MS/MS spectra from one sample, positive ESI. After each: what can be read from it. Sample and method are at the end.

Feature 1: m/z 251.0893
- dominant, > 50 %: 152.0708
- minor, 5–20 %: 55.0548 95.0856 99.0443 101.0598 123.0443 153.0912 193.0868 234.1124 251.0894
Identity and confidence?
Tentative composition C11H16NaO5+. This ion alone may not settle the call. Much of the strong signal is not assigned to this ion. tR 111 s.

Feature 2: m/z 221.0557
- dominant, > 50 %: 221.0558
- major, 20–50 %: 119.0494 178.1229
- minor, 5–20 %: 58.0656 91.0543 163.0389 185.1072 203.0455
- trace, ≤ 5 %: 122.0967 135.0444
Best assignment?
Losses from the precursor: H2O to 203.0455. Fragments with one fitting formula: 91.0543 C7H7+, 58.0656 C3H8N+. Often a marker: 91.0543 (benzyl or tropylium); isomers are possible. tR 111 s.

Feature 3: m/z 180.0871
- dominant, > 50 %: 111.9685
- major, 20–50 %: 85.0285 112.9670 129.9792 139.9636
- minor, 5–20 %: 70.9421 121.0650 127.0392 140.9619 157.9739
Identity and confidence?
Likely formula C6H10O5 ([M+NH4]+, ion C6H14NO5+). Much of the strong signal is not assigned to this ion. tR 112 s.

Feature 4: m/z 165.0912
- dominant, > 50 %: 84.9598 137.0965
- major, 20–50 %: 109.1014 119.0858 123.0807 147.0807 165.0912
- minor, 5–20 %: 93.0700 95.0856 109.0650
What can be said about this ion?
Losses from the precursor: H2O to 147.0807, CO to 137.0965, C2H2O to 123.0807, CH2O2 to 119.0858. Fragments with one fitting formula: 137.0965 C9H13O+, 123.0807 C8H11O+, 119.0858 C9H11+, 109.1014 C8H13+, 109.0650 C7H9O+, 95.0856 C7H11+, 93.0700 C7H9+. tR 112 s.

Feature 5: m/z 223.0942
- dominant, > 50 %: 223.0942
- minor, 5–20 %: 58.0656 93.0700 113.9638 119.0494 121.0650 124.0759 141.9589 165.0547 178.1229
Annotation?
Likely formula C10H16O4 ([M+Na]+, ion C10H16NaO4+). tR 113 s.

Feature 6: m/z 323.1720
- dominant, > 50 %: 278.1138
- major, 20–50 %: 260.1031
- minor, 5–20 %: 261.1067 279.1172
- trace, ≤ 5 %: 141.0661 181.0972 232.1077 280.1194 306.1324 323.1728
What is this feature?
Formula candidates: C15H23N4O4+ 0.45. Losses from the precursor: C2H7N to 278.1138. tR 113 s.

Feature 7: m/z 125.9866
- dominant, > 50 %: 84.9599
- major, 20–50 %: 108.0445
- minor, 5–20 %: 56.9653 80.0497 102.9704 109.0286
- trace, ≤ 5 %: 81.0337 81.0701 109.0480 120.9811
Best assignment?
Probably not a sample metabolite as such: calcium adduct ion, CaC3H4NO2+. tR 114 s.

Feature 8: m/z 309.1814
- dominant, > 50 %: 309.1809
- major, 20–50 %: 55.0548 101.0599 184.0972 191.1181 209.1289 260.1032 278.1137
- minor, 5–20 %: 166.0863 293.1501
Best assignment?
Tentative composition C16H25N2O4+. This scan alone may not settle the call. tR 114 s.
Assigned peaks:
309.1809 C16H25N2O4+ precursor
293.1501 C15H21N2O4+ (loss of CH4)
209.1289 C11H17N2O2+
191.1181 C11H15N2O+
184.0972 C9H14NO3+
166.0863 C9H12NO2+
101.0599 C5H9O2+
55.0548 C4H7+

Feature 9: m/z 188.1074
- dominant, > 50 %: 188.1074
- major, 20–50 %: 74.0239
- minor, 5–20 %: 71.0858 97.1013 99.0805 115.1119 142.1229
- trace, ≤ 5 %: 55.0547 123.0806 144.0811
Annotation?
Tentative composition C12H14NO+. This spectrum alone may not be enough to confirm it. tR 115 s.

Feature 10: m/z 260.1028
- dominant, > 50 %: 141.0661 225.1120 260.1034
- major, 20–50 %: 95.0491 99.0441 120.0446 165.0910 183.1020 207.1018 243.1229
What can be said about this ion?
Likely formula C13H13N3O3 ([M+H]+, ion C13H14N3O3+). This scan alone may not settle the call. tR 116 s.
Assigned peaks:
260.1034 C13H14N3O3+ precursor
165.0910 C10H13O2+ (loss of C3HN3O)
141.0661 C6H9N2O2+
120.0446 C7H6NO+
99.0441 C5H7O2+
95.0491 C6H7O+

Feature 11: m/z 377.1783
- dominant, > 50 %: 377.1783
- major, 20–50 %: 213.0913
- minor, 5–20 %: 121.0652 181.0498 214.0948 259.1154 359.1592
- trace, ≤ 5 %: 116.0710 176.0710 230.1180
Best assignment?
Fragments with one fitting formula: 121.0652 C8H9O+, 116.0710 C5H10NO2+. tR 116 s.

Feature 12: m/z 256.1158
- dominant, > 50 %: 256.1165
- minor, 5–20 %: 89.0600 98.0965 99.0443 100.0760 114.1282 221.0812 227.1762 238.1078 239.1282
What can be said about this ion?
Tentatively Hopantenic acid, CC(C)(CO)C(O)C(=O)NCCCC(=O)O (C10H19NO5, [M+Na]+). This scan alone may not settle the call. tR 116 s.
Structure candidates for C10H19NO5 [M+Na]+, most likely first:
Hopantenic acid, CC(C)(CO)C(O)C(=O)NCCCC(=O)O: 0.54
none of these: 0.46
Assigned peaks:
256.1165 C10H19NNaO5+ precursor
114.1282 C7H16N+
100.0760 C5H10NO+
99.0443 C5H7O2+
98.0965 C6H12N+
89.0600 C4H9O2+

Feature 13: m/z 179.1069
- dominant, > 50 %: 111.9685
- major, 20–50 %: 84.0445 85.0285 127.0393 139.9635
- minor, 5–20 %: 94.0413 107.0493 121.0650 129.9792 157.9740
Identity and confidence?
Fragments with one fitting formula: 121.0650 C8H9O+, 107.0493 C7H7O+, 85.0285 C4H5O2+. tR 117 s.

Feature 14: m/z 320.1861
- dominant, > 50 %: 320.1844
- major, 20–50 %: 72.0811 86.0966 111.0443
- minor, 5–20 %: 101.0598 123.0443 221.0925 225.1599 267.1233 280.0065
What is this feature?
Tentative composition C18H26NO4+. tR 118 s.
Structure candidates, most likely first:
Nordihydroguaiaretic acid, CC(Cc1ccc(O)c(O)c1)C(C)Cc1ccc(O)c(O)c1 as [M+NH4]+: 0.10
Propanidid, CCCOC(=O)Cc1ccc(OCC(=O)N(CC)CC)c(OC)c1 as [M+H-H2O]+: 0.03
none of these: 0.87
Assigned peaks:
320.1844 C18H26NO4+ precursor
123.0443 C7H7O2+
111.0443 C6H7O2+
101.0598 C5H9O2+
86.0966 C5H12N+
72.0811 C4H10N+

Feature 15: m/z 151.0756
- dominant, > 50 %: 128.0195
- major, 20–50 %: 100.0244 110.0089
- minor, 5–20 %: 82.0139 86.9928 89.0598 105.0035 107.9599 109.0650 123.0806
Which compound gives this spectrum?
Likely formula C9H10O2 ([M+H]+, ion C9H11O2+). Much of the strong signal is not assigned to this ion. tR 119 s.

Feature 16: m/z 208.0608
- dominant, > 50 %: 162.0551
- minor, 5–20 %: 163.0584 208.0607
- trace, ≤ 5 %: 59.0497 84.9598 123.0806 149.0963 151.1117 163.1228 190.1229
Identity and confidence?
Likely formula C10H9NO4 ([M+H]+, ion C10H10NO4+). tR 119 s.
Assigned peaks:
208.0607 C10H10NO4+ precursor
162.0551 C9H8NO2+ (loss of CH2O2)

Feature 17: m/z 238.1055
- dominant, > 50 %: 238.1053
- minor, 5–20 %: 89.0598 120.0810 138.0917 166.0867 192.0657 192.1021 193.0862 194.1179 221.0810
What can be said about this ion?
Likely formula C10H17NO4 ([M+Na]+, ion C10H17NNaO4+). This ion alone may not settle the call. tR 119 s.
Assigned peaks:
238.1053 C10H17NNaO4+ precursor
166.0867 C9H12NO2+ (loss of CH5NaO2)
138.0917 C8H12NO+
120.0810 C8H10N+
89.0598 C4H9O2+

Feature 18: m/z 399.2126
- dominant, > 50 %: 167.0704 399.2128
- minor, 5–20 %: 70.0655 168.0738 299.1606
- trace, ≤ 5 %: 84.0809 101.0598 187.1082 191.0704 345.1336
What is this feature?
Formula candidates: C19H31N2O7+ 0.56. The first would be C19H30N2O7 as [M+H]+. Assuming C19H31N2O7+: main product ions: 299.1606 C14H23N2O5+, 191.0704 C11H11O3+, 187.1082 C8H15N2O3+, 167.0704 C9H11O3+, 101.0598 C5H9O2+, 70.0655 C4H8N+. tR 120 s.

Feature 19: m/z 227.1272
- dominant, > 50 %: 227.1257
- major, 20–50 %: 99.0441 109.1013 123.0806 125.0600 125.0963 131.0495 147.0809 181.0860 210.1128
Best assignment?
Losses from the precursor: C2H6O to 181.0860. Fragments with one fitting formula: 125.0963 C8H13O+, 125.0600 C7H9O2+, 123.0806 C8H11O+, 109.1013 C8H13+, 99.0441 C5H7O2+. tR 120 s.

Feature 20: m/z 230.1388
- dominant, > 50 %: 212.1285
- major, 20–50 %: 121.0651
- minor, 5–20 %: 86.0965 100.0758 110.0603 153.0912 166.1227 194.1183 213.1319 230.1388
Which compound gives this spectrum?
Composition C11H20NO4+; not identified further. This scan alone may not settle the call. tR 121 s.
Assigned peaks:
230.1388 C11H20NO4+ precursor
212.1285 C11H18NO3+ (loss of H2O)
194.1183 C11H16NO2+ (loss of 2 H2O)
166.1227 C10H16NO+ (loss of CH2O2 + H2O)
153.0912 C9H13O2+ (loss of C2H7NO2)
121.0651 C8H9O+
110.0603 C6H8NO+
100.0758 C5H10NO+
86.0965 C5H12N+

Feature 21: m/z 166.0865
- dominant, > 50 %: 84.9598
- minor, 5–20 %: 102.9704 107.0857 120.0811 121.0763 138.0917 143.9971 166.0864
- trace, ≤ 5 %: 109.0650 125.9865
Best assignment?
Composition C9H12NO2+; not identified further. Much of the strong signal is not assigned to this ion. tR 121 s.

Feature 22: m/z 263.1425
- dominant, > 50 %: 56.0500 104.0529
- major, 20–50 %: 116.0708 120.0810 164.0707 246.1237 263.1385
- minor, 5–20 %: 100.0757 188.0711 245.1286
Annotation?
Likely formula C11H22N2O3S ([M+H]+, ion C11H23N2O3S+). tR 121 s.
Structure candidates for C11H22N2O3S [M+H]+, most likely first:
Met-Leu, CSCCC(N)C(=O)NC(CC(C)C)C(=O)O: 0.20
methionylisoleucine, CCC(C)C(NC(=O)C(N)CCSC)C(=O)O: 0.17
none of these: 0.63
Assigned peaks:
120.0810 C8H10N+
116.0708 C5H10NO2+
104.0529 C4H10NS+
100.0757 C5H10NO+
56.0500 C3H6N+

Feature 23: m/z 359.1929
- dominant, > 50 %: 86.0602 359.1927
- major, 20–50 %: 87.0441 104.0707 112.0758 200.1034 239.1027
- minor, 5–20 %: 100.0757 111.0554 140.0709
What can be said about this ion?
Formula candidates: C15H27N4O6+ 0.62. The first would be C15H26N4O6 as [M+H]+. Assuming C15H27N4O6+: main product ions: 239.1027 C11H15N2O4+, 200.1034 C8H14N3O3+, 140.0709 C7H10NO2+, 112.0758 C6H10NO+, 111.0554 C5H7N2O+, 104.0707 C4H10NO2+, 100.0757 C5H10NO+, 87.0441 C4H7O2+, 86.0602 C4H8NO+. tR 122 s.

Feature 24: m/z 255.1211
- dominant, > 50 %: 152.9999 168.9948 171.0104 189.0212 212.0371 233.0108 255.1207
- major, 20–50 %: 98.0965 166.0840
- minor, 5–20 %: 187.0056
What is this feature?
Fragments with one fitting formula: 98.0965 C6H12N+. tR 122 s.

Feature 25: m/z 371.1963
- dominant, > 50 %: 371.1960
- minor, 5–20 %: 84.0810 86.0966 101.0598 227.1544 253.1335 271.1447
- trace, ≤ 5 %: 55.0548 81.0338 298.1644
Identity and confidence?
Formula candidates: C21H27N2O4+ 0.65. The first would be C21H26N2O4 as [M+H]+. Assuming C21H27N2O4+: fragments: 271.1447 C16H19N2O2+, 253.1335 C16H17N2O+, 227.1544 C15H19N2+, 101.0598 C5H9O2+, 86.0966 C5H12N+, 84.0810 C5H10N+, 81.0338 C5H5O+, 55.0548 C4H7+. tR 122 s.

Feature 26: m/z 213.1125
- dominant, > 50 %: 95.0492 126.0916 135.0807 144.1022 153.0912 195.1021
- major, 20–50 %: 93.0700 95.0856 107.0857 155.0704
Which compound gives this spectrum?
Losses from the precursor: H2O to 195.1021, C2H4O2 to 153.0912. Fragments with one fitting formula: 155.0704 C8H11O3+, 144.1022 C7H14NO2+, 135.0807 C9H11O+, 107.0857 C8H11+, 95.0856 C7H11+, 95.0492 C6H7O+, 93.0700 C7H9+. tR 124 s.

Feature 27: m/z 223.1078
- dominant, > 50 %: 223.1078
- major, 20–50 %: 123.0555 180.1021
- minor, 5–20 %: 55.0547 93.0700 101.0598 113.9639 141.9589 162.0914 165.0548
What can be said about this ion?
Likely formula C11H15N2O3 ([M]+, ion C11H15N2O3+). tR 124 s.
Structure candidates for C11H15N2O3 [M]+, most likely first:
5-(3-carbamoylpyridin-1-ium-1-yl)pentanoic acid, NC(=O)c1ccc[n+](CCCCC(=O)O)c1: 0.47
5-(4-carbamoylpyridin-1-ium-1-yl)pentanoic acid, NC(=O)c1cc[n+](CCCCC(=O)O)cc1: 0.09
none of these: 0.44
Assigned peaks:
223.1078 C11H15N2O3+ precursor
180.1021 C10H14NO2+ (loss of HNCO)
165.0548 C9H9O3+ (loss of C2H6N2)
162.0914 C10H12NO+ (loss of CH3NO2)
123.0555 C6H7N2O+
101.0598 C5H9O2+
93.0700 C7H9+
55.0547 C4H7+

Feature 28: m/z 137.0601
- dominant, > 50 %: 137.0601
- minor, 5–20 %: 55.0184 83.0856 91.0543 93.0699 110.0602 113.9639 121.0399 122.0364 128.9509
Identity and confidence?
Losses from the precursor: CO2 to 93.0699, CH2O2 to 91.0543. Fragments with one fitting formula: 93.0699 C7H9+, 91.0543 C7H7+, 55.0184 C3H3O+. Often a marker: 91.0543 (benzyl or tropylium); isomers are possible. tR 125 s.

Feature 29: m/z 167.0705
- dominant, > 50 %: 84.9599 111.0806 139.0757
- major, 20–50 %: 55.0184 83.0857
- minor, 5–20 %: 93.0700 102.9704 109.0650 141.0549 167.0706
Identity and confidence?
Composition C9H11O3+; not identified further. tR 125 s.
Assigned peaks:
167.0706 C9H11O3+ precursor
141.0549 C7H9O3+ (loss of C2H2)
139.0757 C8H11O2+ (loss of CO)
111.0806 C7H11O+ (loss of C2O2)
109.0650 C7H9O+ (loss of C2H2O2)
93.0700 C7H9+ (loss of C2H2O3)
83.0857 C6H11+ (loss of C3O3)
55.0184 C3H3O+

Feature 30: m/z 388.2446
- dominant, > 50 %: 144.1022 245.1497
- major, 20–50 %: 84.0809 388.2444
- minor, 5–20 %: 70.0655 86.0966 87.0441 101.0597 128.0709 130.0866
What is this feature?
Formula candidates: C18H34N3O6+ 0.61. The first would be C18H33N3O6 as [M+H]+. Assuming C18H34N3O6+: assigned ions: 245.1497 C11H21N2O4+, 144.1022 C7H14NO2+, 130.0866 C6H12NO2+, 128.0709 C6H10NO2+, 101.0597 C5H9O2+, 87.0441 C4H7O2+, 86.0966 C5H12N+, 84.0809 C5H10N+, 70.0655 C4H8N+. tR 125 s.

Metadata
Organism: Homo sapiens
Mass spectrometer: Q Exactive
Study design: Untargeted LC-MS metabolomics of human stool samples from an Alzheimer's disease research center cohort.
Material: stool
Study: U19 Stanford ADRC Samples
Repository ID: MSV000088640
